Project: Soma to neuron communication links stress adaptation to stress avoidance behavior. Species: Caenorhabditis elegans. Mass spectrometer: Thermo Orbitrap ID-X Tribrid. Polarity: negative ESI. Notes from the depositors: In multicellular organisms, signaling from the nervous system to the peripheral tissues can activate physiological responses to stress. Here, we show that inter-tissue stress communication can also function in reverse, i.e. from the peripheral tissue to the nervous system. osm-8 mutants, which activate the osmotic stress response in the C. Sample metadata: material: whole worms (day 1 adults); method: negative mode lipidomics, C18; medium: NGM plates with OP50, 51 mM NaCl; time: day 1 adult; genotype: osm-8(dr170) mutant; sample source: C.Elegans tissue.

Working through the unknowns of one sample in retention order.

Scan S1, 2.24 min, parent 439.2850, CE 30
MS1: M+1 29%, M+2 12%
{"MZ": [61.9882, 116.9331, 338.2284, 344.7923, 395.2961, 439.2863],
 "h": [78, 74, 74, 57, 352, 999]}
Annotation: Ion formula probably C28H39O4-.
Assigned peaks: 439.2863 precursor; 395.2961 C27H39O2- loss of CO2

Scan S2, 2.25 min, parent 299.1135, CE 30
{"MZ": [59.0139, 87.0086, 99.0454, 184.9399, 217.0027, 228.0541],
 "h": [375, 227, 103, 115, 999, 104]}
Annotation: Composition C14H19O7-; not identified further. This ion alone may not settle the call. The spectrum may be mixed.

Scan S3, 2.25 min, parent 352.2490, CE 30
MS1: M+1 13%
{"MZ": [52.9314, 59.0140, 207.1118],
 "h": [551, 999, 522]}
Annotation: Ion formula probably C20H34NO4-.
